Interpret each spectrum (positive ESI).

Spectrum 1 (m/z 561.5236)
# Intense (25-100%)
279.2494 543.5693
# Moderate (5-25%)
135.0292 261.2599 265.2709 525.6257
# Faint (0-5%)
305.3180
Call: Best ion formula, uncertain: C37H69O3+. This scan alone may not settle the call. Much of the strong signal is not assigned to this ion. RT 57.8 min.

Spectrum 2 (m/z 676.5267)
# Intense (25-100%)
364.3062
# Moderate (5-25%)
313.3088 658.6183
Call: Composition C37H75NO7P+; not identified further. This scan alone may not settle the call. RT 57.5 min.

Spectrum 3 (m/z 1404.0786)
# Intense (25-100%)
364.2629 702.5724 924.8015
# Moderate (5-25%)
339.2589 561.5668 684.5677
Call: Composition C78H153N2O14P2+; not identified further. This ion alone may not settle the call. Much of the strong signal is not assigned to this ion. RT 57.8 min.

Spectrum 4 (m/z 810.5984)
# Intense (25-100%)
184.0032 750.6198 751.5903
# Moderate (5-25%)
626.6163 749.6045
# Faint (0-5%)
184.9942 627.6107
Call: Probably PC 38:4, C46H84NO8P, as [M+H]+. RT 57.1 min.
Assigned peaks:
751.5903: C44H82NO6P+•
627.6107: C43H79O2+

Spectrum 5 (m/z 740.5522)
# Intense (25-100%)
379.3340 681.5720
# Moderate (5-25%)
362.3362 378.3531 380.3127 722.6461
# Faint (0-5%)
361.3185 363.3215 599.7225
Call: Best ion formula, uncertain: C40H80NNaO7P+. This scan alone may not settle the call. RT 57.1 min.

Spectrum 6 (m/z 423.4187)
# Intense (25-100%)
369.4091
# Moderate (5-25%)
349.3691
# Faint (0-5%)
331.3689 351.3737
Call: Ranked ion formulas (unconfirmed): C28H55O2+ 0.25. RT 58.0 min.

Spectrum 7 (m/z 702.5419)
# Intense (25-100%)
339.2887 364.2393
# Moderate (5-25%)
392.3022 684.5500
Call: Best ion formula, uncertain: C39H77NO7P+. RT 58.6 min.
Assigned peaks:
339.2887: C21H39O3+

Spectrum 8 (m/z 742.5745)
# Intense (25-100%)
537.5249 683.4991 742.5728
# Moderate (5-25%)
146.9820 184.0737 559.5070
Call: Best ion formula, uncertain: C40H82NNaO7P+. RT 57.5 min.
Assigned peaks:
742.5728: C40H82NNaO7P+ (precursor)
683.4991: C37H73NaO7P+ loss of C3H9N
537.5249: C35H69O3+
146.9820: C2H5NaO4P+

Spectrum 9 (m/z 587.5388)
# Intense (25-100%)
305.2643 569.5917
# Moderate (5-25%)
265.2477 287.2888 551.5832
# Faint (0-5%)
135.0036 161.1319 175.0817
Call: Best ion formula, uncertain: C39H71O3+. This scan alone may not settle the call. Much of the strong signal is not assigned to this ion. RT 58.1 min.

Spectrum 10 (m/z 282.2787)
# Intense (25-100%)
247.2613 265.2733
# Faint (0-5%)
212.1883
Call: Best ion formula, uncertain: C18H36NO+. Much of the strong signal is not assigned to this ion. RT 58.0 min.

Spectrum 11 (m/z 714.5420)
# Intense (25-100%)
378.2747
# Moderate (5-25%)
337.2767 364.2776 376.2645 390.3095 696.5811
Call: Best ion formula, uncertain: C40H77NO7P+. RT 57.4 min.

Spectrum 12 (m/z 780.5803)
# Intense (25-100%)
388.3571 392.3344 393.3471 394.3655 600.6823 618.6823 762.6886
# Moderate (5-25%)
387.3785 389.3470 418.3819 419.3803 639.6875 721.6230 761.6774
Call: Composition C45H81NO7P+; not identified further. The selected precursor is its M+2 isotope peak. RT 58.4 min.

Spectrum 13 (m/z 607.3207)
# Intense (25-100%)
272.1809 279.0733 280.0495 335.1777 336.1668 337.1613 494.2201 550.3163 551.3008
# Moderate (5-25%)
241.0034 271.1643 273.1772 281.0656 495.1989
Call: Best ion formula, uncertain: C33H51O6P2+. The selected precursor is its M+2 isotope peak. RT 57.9 min.

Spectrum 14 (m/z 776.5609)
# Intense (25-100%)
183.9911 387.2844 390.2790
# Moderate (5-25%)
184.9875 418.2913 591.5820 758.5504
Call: Best ion formula, uncertain: C45H79NO7P+. This scan alone may not settle the call. RT 57.0 min.
Assigned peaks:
758.5504: C45H77NO6P+ loss of H2O
390.2790: C27H36NO+
184.9875: C6H4NO4P+•

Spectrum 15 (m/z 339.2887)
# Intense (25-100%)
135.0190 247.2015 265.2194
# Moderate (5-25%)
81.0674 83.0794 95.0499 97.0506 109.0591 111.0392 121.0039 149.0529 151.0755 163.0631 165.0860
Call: Composition C21H39O3+; not identified further. This scan alone may not settle the call. RT 57.9 min.

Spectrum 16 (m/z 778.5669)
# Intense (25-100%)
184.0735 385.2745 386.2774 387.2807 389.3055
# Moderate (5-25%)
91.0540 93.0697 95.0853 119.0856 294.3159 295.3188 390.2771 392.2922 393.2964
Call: By mass alone: 119.0856 C9H11+, 95.0853 C7H11+, 93.0697 C7H9+, 91.0540 C7H7+. RT 57.6 min.

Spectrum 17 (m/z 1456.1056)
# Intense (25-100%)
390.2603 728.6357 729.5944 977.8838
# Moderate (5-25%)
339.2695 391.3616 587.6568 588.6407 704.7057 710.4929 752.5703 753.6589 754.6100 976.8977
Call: Best ion formula, uncertain: C82H157N2O14P2+. This ion alone may not settle the call. Much of the strong signal is not assigned to this ion. RT 58.1 min.

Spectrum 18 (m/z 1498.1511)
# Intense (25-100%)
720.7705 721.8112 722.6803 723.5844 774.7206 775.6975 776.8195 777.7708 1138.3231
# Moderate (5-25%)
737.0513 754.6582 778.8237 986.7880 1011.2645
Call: Best ion formula, uncertain: C82H164NO17P2+. The selected precursor is its M+1 isotope peak. RT 57.5 min.

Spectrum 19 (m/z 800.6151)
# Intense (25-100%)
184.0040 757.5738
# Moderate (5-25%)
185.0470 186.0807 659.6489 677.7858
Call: Best ion formula, uncertain: C45H87NO8P+. RT 58.3 min.
Assigned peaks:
757.5738: C43H82O8P+ loss of C2H5N
185.0470: C11H7NO2+•

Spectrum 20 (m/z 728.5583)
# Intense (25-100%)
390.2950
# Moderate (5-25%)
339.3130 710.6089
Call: Best ion formula, uncertain: C41H79NO7P+. This scan alone may not settle the call. RT 57.9 min.

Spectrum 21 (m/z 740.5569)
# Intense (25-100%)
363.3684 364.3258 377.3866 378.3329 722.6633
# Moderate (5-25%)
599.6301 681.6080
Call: Composition C42H79NO7P+; not identified further. This scan alone may not settle the call. RT 58.1 min.

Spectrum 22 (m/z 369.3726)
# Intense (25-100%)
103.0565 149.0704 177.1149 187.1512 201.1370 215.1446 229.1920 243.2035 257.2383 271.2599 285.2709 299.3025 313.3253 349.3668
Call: Best ion formula, uncertain: C24H49O2+. Much of the strong signal is not assigned to this ion. RT 58.0 min.

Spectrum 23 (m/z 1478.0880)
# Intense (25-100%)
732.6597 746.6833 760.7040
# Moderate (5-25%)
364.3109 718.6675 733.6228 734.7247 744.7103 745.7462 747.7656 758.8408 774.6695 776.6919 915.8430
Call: Best ion formula, uncertain: C82H156N2NaO14P2+. This ion alone may not settle the call. Much of the strong signal is not assigned to this ion. RT 57.7 min.

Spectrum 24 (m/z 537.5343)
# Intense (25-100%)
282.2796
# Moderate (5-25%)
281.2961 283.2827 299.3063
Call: Tentatively N-[2-(hexadecanoylamino)ethyl]hexadecanamide, CCCCCCCCCCCCCCCC(=O)NCCNC(=O)CCCCCCCCCCCCCCC or a related isomer (C34H68N2O2, [M+H]+). Likely class: Fatty Acyls. RT 57.3 min.
Structure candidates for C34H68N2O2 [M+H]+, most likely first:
0.68 N-[2-(hexadecanoylamino)ethyl]hexadecanamide, CCCCCCCCCCCCCCCC(=O)NCCNC(=O)CCCCCCCCCCCCCCC
0.32 not listed
Assigned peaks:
299.3063: C18H39N2O+
282.2796: C18H36NO+
281.2961: C18H37N2+

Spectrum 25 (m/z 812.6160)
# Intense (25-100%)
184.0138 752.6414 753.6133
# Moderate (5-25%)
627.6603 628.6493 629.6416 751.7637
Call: Composition C46H87NO8P+; not identified further. Likely class: Glycerophospholipids. This scan alone may not settle the call. RT 58.4 min.
Assigned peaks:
753.6133: C45H86O6P+ loss of CHNO2

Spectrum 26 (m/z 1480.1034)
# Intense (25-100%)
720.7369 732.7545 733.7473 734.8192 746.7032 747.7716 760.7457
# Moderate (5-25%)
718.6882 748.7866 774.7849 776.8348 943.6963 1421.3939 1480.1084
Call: Best ion formula, uncertain: C84H157N2O14P2+. This ion alone may not settle the call. Much of the strong signal is not assigned to this ion. RT 57.8 min.

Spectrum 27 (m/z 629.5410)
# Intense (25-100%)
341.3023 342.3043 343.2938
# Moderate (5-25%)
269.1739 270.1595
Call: Best ion formula, uncertain: C41H71O4+. The selected precursor is its M+2 isotope peak. RT 56.9 min.

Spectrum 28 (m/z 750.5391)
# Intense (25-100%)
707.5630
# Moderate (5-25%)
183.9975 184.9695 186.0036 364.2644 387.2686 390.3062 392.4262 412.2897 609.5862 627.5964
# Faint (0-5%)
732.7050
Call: Composition C41H78NNaO7P+; not identified further. This scan alone may not settle the call. RT 58.2 min.

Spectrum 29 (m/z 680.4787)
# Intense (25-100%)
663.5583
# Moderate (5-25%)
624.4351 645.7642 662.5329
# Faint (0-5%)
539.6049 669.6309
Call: Best ion formula, uncertain: C42H67NO4P+. This ion alone may not settle the call. Much of the strong signal is not assigned to this ion. RT 58.7 min.

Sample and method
Sample origin: Homo sapiens
Mass spectrometer: LTQ Orbitrap Velos
Sample metadata: treatment: icMERS-CoV infection; time: 12 hours; material: Calu-3 2B4 cells; method: lipidomics, positive mode
Title: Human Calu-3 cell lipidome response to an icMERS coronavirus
